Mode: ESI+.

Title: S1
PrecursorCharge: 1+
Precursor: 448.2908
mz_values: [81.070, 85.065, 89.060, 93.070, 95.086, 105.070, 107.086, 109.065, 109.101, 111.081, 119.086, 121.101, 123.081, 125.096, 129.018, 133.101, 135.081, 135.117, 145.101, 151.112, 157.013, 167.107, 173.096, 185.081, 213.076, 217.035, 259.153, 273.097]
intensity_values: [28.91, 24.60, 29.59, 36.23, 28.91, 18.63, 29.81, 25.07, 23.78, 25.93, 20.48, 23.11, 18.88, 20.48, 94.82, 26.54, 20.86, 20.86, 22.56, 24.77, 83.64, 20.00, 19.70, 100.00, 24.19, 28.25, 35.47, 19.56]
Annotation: Tentative composition C22H42NO8+. Elutes at 10.8 min.
Annotated peaks: 81.070: C6H9+ | 85.065: C5H9O+ | 89.060: C4H9O2+ | 93.070: C7H9+ | 95.086: C7H11+ | 105.070: C8H9+ | 107.086: C8H11+ | 109.065: C7H9O+ | 109.101: C8H13+ | 111.081: C7H11O+ | 119.086: C9H11+ | 125.096: C8H13O+ | 129.018: C5H5O4+ | 135.117: C10H15+ | 145.101: C11H13+ | 151.112: C10H15O+ | 157.013: C6H5O5+ | 167.107: C10H15O2+ | 173.096: C12H13O+ | 185.081: C9H13O4+ | 213.076: C10H13O5+ | 217.035: C8H9O7+ | 259.153: C13H23O5+

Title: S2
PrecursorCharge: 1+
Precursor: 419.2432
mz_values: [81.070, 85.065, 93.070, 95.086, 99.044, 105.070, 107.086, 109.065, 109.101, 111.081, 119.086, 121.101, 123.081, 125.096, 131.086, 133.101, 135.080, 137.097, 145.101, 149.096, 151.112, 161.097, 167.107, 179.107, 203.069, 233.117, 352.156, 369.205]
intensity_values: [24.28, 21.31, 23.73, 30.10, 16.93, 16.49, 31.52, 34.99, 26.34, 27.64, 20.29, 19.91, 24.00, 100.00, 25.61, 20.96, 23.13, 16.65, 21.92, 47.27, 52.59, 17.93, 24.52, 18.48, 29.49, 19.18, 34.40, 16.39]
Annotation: Composition C24H35O6+; not identified further. This scan alone may not settle the call. Elutes at 10.9 min.
Annotated peaks: 81.070: C6H9+ | 85.065: C5H9O+ | 93.070: C7H9+ | 95.086: C7H11+ | 99.044: C5H7O2+ | 105.070: C8H9+ | 107.086: C8H11+ | 109.065: C7H9O+ | 109.101: C8H13+ | 111.081: C7H11O+ | 119.086: C9H11+ | 125.096: C8H13O+ | 131.086: C10H11+ | 137.097: C9H13O+ | 145.101: C11H13+ | 151.112: C10H15O+ | 161.097: C11H13O+ | 167.107: C10H15O2+ | 179.107: C11H15O2+ | 203.069: C12H11O3+ | 233.117: C14H17O3+

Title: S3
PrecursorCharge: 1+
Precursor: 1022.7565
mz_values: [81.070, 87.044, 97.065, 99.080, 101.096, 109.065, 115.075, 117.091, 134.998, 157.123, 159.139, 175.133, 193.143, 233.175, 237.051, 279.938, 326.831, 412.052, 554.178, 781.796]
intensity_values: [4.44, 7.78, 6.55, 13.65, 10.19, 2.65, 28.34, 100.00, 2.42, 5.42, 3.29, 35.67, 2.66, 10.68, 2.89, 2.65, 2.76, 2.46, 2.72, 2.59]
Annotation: [M+NH4]+ of C51H104O18; best candidate, uncertain: CC(O)COC(C)COC(C)COC(C)COC(C)COC(C)COC(C)COC(C)COC(C)COC(C)COC(C)COC(C)COC(C)COC(C)COC(C)COC(C)COC(C)CO. Elutes at 10.9 min.
Structure candidates for C51H104O18 [M+NH4]+, most likely first: 0.60 CC(O)COC(C)COC(C)COC(C)COC(C)COC(C)COC(C)COC(C)COC(C)COC(C)COC(C)COC(C)COC(C)COC(C)COC(C)COC(C)COC(C)CO | 0.40 not listed
Annotated peaks: 81.070: C6H9+ | 87.044: C4H7O2+ | 97.065: C6H9O+ | 99.080: C6H11O+ | 101.096: C6H13O+ | 115.075: C6H11O2+ | 117.091: C6H13O2+ | 157.123: C9H17O2+ | 175.133: C9H19O3+ | 233.175: C12H25O4+

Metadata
Source given for the study: environmental samples
Mass spectrometer: Q Exactive
Preparation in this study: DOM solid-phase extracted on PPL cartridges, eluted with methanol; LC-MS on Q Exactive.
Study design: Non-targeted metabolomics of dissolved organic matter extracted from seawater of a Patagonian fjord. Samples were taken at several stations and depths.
Run details: material: seawater dissolved organic matter (PPL extract); setting: water depth 2 m; extract: PPL solid-phase extraction, methanol
Dataset: DOM - Patagonia Fjord
Keywords: DOM, non-targted metabolomics, Sea water, Patagonia
